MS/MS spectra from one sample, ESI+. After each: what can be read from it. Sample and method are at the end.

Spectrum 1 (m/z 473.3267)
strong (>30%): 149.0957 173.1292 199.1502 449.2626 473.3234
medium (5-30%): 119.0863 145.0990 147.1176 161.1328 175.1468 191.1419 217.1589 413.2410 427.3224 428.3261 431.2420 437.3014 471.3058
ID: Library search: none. No formula scored well. Mass differences fit CH2O2 to 427.3224. Fragments with one fitting formula: 161.1328 C12H17+, 147.1176 C11H15+, 119.0863 C9H11+. Eluted at 5.8 min.

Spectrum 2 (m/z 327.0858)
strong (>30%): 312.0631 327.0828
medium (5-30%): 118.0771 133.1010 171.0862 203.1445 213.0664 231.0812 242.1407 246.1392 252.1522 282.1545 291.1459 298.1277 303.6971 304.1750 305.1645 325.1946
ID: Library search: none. No formula scored well. Eluted at 5.7 min.

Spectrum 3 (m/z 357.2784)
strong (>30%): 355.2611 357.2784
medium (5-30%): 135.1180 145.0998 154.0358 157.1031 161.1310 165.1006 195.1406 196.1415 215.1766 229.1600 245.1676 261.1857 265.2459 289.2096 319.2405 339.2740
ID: Tentative composition C24H37O2+. Eluted at 5.7 min.

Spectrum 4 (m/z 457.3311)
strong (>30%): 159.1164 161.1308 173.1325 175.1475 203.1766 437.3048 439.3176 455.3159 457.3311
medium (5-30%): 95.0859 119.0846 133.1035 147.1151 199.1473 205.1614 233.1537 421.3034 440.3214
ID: The ion is C29H45O4+. Eluted at 5.8 min.

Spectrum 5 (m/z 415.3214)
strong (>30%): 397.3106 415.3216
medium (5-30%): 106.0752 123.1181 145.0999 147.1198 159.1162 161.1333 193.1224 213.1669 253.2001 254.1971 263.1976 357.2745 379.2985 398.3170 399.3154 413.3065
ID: Ion C27H43O3+, likely [M+H]+ of C27H42O3; structure open. (p = 0.79). Eluted at 5.8 min.
Peaks: 159.1162 C12H15+; 161.1333 C12H17+; 193.1224 C12H17O2+; 379.2985 C27H39O+; 397.3106 C27H41O2+; 415.3216 C27H43O3+ (precursor)

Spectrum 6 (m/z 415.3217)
strong (>30%): 397.3100 415.3244
medium (5-30%): 91.0503 143.0824 147.1170 157.1060 161.1302 191.1468 213.1628 215.1834 227.1834 231.1729 301.2238 357.2884 379.2997 395.2867 398.3151 413.2847
ID: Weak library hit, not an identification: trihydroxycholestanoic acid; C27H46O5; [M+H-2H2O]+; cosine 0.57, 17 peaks. Ranked ion formulas (unconfirmed): C27H43O3+, score 0.87. Assuming C27H43O3+: fragments: 397.3100 C27H41O2+, 379.2997 C27H39O+, 213.1628 C16H21+, 147.1170 C11H15+. Mass differences fit H2O to 397.3100, 2 H2O to 379.2997. Eluted at 5.7 min.

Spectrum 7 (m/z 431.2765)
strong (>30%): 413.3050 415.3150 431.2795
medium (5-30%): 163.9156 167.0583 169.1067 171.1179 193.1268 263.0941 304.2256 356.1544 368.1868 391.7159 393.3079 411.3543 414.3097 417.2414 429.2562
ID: The ion is C24H40NaO5+. This scan alone may not settle the call. Much of the strong signal is not assigned to this ion. Eluted at 5.7 min.

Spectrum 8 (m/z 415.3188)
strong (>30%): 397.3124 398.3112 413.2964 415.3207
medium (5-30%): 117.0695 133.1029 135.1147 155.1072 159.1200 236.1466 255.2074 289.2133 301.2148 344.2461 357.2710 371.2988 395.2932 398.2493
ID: The ion is C27H43O3+. This scan alone may not settle the call. Much of the strong signal is not assigned to this ion. Eluted at 5.7 min.

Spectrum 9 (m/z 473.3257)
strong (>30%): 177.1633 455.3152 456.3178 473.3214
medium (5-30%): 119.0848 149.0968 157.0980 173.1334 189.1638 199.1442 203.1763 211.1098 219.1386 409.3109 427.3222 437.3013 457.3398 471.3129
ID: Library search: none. No formula scored well. Mass differences fit H2O to 455.3152, CH2O2 + H2O to 409.3109. Fragments with one fitting formula: 173.1334 C13H17+, 149.0968 C10H13O+, 119.0848 C9H11+. Eluted at 6.0 min.

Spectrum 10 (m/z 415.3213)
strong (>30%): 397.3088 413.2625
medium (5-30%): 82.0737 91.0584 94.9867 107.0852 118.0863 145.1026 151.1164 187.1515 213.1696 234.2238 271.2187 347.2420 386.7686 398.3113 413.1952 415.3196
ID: Tentative composition C27H43O3+. Eluted at 5.9 min.

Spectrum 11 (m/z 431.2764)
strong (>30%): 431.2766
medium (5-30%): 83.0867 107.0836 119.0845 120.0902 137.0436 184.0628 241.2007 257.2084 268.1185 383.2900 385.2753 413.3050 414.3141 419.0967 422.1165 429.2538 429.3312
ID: Tentative composition C24H40NaO5+. This scan alone may not settle the call. Eluted at 5.6 min.

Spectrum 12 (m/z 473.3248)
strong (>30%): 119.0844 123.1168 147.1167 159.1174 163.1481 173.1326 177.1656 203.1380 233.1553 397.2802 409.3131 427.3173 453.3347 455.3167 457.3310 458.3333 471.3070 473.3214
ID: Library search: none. No formula scored well. Fragments with one fitting formula: 173.1326 C13H17+, 163.1481 C12H19+, 159.1174 C12H15+, 147.1167 C11H15+, 123.1168 C9H15+. Eluted at 5.9 min.

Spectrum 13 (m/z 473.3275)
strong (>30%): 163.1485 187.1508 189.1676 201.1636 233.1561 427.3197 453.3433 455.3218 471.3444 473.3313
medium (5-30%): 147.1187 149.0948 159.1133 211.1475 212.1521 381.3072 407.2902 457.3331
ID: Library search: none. No formula scored well. Fragments with one fitting formula: 163.1485 C12H19+. Eluted at 5.9 min.

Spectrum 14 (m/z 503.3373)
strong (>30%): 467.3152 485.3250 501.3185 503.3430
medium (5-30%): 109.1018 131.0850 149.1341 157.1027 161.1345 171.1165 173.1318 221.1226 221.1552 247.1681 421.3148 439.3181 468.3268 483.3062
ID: The ion is C30H47O6+. Eluted at 5.8 min.

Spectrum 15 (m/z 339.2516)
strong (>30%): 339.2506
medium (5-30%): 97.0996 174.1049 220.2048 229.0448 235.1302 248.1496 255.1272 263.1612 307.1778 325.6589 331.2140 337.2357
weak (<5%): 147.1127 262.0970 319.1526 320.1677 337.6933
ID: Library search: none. No formula scored well. Fragments with one fitting formula: 147.1127 C6H15N2O2+. Eluted at 5.9 min.

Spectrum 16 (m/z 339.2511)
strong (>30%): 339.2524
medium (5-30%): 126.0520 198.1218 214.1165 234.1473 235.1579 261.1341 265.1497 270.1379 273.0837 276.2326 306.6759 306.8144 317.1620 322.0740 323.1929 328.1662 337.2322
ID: Tentative composition C20H35O4+. This scan alone may not settle the call. Eluted at 5.8 min.

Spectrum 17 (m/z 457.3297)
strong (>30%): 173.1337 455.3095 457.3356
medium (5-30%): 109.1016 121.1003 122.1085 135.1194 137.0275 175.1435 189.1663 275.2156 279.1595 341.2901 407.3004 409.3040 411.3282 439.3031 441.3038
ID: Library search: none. No formula scored well. Fragments with one fitting formula: 121.1003 C9H13+, 109.1016 C8H13+. Eluted at 6.0 min.

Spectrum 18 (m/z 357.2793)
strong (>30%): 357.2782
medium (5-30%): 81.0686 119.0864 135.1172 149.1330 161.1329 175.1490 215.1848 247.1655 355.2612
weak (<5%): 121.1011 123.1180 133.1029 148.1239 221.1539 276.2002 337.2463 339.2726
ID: The ion is C24H37O2+. Eluted at 5.8 min.

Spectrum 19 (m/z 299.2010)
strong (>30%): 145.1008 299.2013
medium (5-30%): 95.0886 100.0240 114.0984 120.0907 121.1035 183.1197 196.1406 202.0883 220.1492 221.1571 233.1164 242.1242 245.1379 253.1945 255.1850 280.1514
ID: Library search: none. No formula scored well. Mass differences fit CH2O2 to 253.1945. Fragments with one fitting formula: 145.1008 C11H13+. Eluted at 5.9 min.

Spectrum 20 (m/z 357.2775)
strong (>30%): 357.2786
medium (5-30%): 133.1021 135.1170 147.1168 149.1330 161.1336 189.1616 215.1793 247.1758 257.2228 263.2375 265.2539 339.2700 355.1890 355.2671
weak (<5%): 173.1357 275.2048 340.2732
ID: Tentative composition C24H37O2+. Eluted at 5.8 min.

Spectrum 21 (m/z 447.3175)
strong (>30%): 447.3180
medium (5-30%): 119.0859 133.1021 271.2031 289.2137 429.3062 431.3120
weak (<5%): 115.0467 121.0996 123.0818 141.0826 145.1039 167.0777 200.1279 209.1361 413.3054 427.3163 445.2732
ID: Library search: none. No formula scored well. Mass differences fit H2O to 429.3062. Fragments with one fitting formula: 119.0859 C9H11+. Eluted at 6.0 min.

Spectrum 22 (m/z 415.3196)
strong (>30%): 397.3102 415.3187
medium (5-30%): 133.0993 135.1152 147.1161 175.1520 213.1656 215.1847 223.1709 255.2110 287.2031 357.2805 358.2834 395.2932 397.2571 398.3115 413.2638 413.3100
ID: Ion C27H43O3+, likely [M+H]+ of C27H42O3; structure open. Class: Steroids and steroid derivatives. (p = 0.78). Eluted at 5.7 min.
Peaks: 147.1161 C11H15+; 255.2110 C19H27+; 357.2805 C24H37O2+; 397.3102 C27H41O2+; 415.3187 C27H43O3+ (precursor)

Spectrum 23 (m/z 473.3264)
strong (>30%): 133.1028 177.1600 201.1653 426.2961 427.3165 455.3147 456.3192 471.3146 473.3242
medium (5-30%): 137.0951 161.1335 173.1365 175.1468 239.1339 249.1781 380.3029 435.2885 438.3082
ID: The ion is C29H45O5+. Eluted at 5.8 min.

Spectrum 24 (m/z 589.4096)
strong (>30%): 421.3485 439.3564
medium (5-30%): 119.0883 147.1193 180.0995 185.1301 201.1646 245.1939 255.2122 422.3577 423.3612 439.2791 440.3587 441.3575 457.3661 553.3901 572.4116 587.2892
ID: Ion C35H57O7+, likely [M+H]+ of C35H56O7; structure open. (p = 0.71). Eluted at 5.9 min.
Peaks: 201.1646 C15H21+; 421.3485 C30H45O+; 423.3612 C30H47O+; 439.3564 C30H47O2+; 441.3575 C26H49O5+; 457.3661 C30H49O3+; 553.3901 C35H53O5+

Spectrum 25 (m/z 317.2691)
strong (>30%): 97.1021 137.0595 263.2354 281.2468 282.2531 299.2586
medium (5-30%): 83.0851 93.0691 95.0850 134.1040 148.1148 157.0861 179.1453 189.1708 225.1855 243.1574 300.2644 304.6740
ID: The ion is C18H37O4+. Eluted at 5.9 min.

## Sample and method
Source: Mus musculus
Mass spectrometer: maXis
Preparation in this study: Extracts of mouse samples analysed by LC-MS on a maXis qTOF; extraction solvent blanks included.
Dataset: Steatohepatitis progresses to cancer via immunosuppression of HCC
Tags: HCC, NAFLD, NASH
